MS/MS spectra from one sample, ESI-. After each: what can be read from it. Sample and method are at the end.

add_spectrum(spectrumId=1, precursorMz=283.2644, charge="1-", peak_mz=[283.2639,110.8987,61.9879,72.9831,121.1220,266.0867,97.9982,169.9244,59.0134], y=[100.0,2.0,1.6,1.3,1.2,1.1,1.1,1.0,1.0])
Tentative composition C18H35O2-. Observed at 1.5 min. CE 35.

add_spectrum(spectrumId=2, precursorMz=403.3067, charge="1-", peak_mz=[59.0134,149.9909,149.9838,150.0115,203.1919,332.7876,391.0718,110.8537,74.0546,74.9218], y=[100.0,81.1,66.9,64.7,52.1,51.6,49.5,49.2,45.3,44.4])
Tentative composition C22H43O6-. A better scan would help confirm this. Some main peaks are unassigned, so the spectrum may be mixed. Observed at 1.5 min. CE 35.

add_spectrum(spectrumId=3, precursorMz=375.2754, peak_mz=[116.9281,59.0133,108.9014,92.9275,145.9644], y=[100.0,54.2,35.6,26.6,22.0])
Ion formula C20H39O6-; adduct and structure open. Observed at 1.5 min. CE 35.

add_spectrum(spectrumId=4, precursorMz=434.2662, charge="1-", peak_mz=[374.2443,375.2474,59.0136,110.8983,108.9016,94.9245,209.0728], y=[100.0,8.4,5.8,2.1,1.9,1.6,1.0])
C23H36N3O5-; most likely C21H33N3O3 as [M+CH3COO]-. No structure assigned. Observed at 1.5 min. CE 35.
Candidates for C21H33N3O3 [M+CH3COO]-, with the chance of each: CC(C)(C)C(=O)Nc1cc(NC(=O)C(C)(C)C)cc(NC(=O)C(C)(C)C)c1 (0.31) | N-[3,5-bis(3-methylbutanoylamino)phenyl]-3-methylbutanamide, CC(C)CC(=O)Nc1cc(NC(=O)CC(C)C)cc(NC(=O)CC(C)C)c1 (0.04) | not listed (0.65)
Annotated peaks: 374.2443 C21H32N3O3- (loss of C2H4O2) | 59.0136 C2H3O2-

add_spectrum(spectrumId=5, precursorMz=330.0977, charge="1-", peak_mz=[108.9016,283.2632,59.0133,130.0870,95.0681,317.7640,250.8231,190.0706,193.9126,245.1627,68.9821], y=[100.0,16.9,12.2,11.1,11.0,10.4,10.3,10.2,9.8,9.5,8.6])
Unknown. Observed at 1.5 min. CE 35.

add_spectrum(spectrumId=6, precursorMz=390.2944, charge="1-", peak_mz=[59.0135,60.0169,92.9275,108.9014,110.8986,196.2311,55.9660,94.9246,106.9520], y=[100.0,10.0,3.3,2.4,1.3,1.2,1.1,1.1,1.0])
Ion formula C21H41O6-; adduct and structure open. What was isolated is the M+1 isotope of that ion. Observed at 1.5 min. CE 35.

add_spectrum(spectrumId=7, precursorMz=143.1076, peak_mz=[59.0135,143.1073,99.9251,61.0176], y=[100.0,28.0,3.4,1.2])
C8H15O2-; most likely C8H16O2 as [M-H]-. No structure assigned. Observed at 1.5 min. CE 35.
Candidates for C8H16O2 [M-H]-, with the chance of each: octanoate, CCCCCCCC(=O)O (0.07) | Hexyl acetate, CCCCCCOC(C)=O (0.06) | oct-4-ene-1,2-diol, CCCC=CCC(O)CO (0.04) | 3,3-dimethylhexanoic acid, CCCC(C)(C)CC(=O)O (0.03) | 3,5-dimethylhexanoic acid, CC(C)CC(C)CC(=O)O (0.03) | not listed (0.77)
Annotated peaks: 143.1073 C8H15O2- (precursor) | 59.0135 C2H3O2- (loss of C6H12)

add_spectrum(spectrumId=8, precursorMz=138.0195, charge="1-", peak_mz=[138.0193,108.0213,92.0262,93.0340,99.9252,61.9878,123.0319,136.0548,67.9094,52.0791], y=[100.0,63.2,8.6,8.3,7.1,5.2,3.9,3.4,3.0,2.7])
C6H4NO3-; most likely C6H5NO3 as [M-H]-. No structure assigned. Observed at 1.5 min. CE 35.

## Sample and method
Organism or sample type: Vibrio cholerae
Mass spectrometer: Thermo Fusion Orbitrap
Run details: strain: N16961 background; method: hilic neg; material: bacterial cells
Dataset: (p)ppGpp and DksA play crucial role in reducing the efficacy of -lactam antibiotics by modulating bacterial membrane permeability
